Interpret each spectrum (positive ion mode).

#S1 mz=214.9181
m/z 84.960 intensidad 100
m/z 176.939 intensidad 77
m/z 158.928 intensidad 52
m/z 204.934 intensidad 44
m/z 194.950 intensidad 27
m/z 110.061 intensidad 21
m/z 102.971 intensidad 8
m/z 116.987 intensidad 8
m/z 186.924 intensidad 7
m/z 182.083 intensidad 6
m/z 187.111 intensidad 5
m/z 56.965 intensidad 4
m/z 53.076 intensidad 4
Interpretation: Reads as inorganic or metal-containing ion. Estimated probability 0.80. RT 177 s.

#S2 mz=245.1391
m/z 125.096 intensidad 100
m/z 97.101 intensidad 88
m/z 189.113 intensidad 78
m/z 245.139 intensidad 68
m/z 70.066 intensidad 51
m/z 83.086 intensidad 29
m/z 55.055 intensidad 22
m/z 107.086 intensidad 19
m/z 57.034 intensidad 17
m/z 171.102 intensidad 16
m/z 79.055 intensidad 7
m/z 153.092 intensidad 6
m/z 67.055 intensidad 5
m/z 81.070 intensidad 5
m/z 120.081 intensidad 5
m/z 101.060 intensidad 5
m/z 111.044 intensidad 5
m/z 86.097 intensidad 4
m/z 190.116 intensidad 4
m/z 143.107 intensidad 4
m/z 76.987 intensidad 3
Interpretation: Losses from the precursor: C6H10O5 to 83.086. Low-mass fragments fit 125.096 C8H13O+, 120.081 C8H10N+, 107.086 C8H11+, 97.101 C7H13+, 83.086 C6H11+, 81.070 C6H9+, 79.055 C6H7+, 70.066 C4H8N+, 67.055 C5H7+, 57.034 C3H5O+, 55.055 C4H7+. No formula scored well. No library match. RT 181 s.

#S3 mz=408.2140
m/z 166.087 intensidad 100 "C9H12NO2+"
m/z 215.140 intensidad 76 "C10H19N2O3+"
m/z 86.097 intensidad 73 "C5H12N+"
m/z 120.081 intensidad 70 "C8H10N+"
m/z 197.128 intensidad 41 "C10H17N2O2+"
m/z 70.066 intensidad 28 "C4H8N+"
m/z 84.045 intensidad 17 "C4H6NO+"
m/z 102.055 intensidad 11 "C4H8NO2+"
m/z 216.144 intensidad 6
m/z 129.066 intensidad 5 "C5H9N2O2+"
m/z 141.067 intensidad 5 "C6H9N2O2+"
m/z 127.087 intensidad 4 "C6H11N2O+"
m/z 243.097 intensidad 4 "C10H15N2O5+"
m/z 243.135 intensidad 4 "C11H19N2O4+"
m/z 384.892 intensidad 4
m/z 170.117 intensidad 4
m/z 246.950 intensidad 4
m/z 198.134 intensidad 3
m/z 230.277 intensidad 3
m/z 79.973 intensidad 3
m/z 155.082 intensidad 3
m/z 55.037 intensidad 3
Interpretation: Tentatively Glu-Ile-Phe, CCC(C)C(NC(=O)C(N)CCC(=O)O)C(=O)NC(Cc1ccccc1)C(=O)O or a related isomer (C20H29N3O6, [M+H]+). Likely class: Polypeptides. Estimated probability 0.53. RT 180 s.
Candidates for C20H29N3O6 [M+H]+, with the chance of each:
Glu-Leu-Phe, CC(C)CC(NC(=O)C(N)CCC(=O)O)C(=O)NC(Cc1ccccc1)C(=O)O, p=0.30
Glu-Ile-Phe, CCC(C)C(NC(=O)C(N)CCC(=O)O)C(=O)NC(Cc1ccccc1)C(=O)O, p=0.28
not listed, p=0.42

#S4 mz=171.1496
m/z 171.150 intensidad 100 "C9H19N2O+ (precursor)"
m/z 89.071 intensidad 80 "C3H9N2O+ (C6H10 lost)"
m/z 148.978 intensidad 65
m/z 72.045 intensidad 51 "C3H6NO+ (C6H13N lost)"
m/z 130.967 intensidad 16
m/z 83.086 intensidad 15 "C6H11+ (C3H8N2O lost)"
m/z 107.951 intensidad 7
m/z 89.940 intensidad 5
m/z 148.019 intensidad 5
m/z 55.055 intensidad 5 "C4H7+"
m/z 125.961 intensidad 4
m/z 120.024 intensidad 4
m/z 90.074 intensidad 4
m/z 88.953 intensidad 4
m/z 143.086 intensidad 3
m/z 109.109 intensidad 3
m/z 153.092 intensidad 3
Interpretation: Tentatively 3-Cyclohexyl-1,1-dimethylurea, CN(C)C(=O)NC1CCCCC1 (C9H18N2O, [M+H]+). Estimated probability 0.59. RT 181 s.
Candidates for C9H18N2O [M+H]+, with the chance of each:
3-Cyclohexyl-1,1-dimethylurea, CN(C)C(=O)NC1CCCCC1, p=0.59
not listed, p=0.41

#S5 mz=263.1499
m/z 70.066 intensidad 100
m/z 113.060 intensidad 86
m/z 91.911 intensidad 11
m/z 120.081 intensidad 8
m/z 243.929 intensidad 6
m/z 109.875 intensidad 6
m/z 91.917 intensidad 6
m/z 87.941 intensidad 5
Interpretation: Low-mass fragments fit 120.081 C8H10N+, 113.060 C6H9O2+, 70.066 C4H8N+. Formula candidates: C13H19N4O2+ 0.09. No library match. RT 188 s.

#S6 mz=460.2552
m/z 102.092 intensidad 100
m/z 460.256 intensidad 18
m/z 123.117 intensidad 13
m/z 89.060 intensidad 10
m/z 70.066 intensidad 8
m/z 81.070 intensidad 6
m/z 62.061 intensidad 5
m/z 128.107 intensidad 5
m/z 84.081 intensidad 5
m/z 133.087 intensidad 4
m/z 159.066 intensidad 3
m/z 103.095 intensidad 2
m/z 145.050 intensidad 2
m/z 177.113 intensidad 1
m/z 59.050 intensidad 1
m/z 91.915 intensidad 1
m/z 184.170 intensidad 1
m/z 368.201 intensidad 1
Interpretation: Formula candidates: C22H38NO9+ 0.84; C23H42NO4S2+ 0.08. Under C22H38NO9+: assigned ions: 133.087 C6H13O3+, 123.117 C9H15+, 89.060 C4H9O2+, 81.070 C6H9+. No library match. RT 183 s.

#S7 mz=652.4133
m/z 89.060 intensidad 100 "C4H9O2+"
m/z 133.086 intensidad 58 "C6H13O3+"
m/z 87.044 intensidad 15 "C4H7O2+"
m/z 177.113 intensidad 14 "C8H17O4+"
m/z 70.066 intensidad 6
m/z 131.070 intensidad 3
m/z 117.091 intensidad 1
m/z 175.097 intensidad 1
m/z 107.071 intensidad 1
m/z 604.468 intensidad 1
Interpretation: Ion formula probably C28H62NO15+. Estimated probability 0.90. RT 187 s.

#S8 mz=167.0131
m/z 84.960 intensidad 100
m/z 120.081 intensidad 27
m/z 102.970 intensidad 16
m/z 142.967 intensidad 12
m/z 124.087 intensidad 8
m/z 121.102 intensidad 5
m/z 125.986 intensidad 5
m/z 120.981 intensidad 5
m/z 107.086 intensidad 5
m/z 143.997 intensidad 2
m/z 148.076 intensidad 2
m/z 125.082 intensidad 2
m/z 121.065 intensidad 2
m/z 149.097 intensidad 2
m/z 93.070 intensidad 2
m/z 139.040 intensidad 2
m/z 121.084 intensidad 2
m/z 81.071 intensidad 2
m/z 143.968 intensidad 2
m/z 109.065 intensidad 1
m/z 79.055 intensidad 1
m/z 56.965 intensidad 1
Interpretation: Likely calcium adduct ion: CaC5H7N2O2+. Estimated probability 0.86. RT 178 s.

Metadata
Species: Homo sapiens
Instrument: Q Exactive
Preparation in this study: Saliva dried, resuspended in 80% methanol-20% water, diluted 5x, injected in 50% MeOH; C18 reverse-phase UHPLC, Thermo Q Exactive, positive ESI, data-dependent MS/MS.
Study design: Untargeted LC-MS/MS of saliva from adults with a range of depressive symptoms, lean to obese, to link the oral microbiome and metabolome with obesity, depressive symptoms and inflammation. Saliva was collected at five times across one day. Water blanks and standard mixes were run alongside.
Material: saliva
Extract: 80% methanol
Time: 16:00 h
Project: SEED - Saliva Dataset
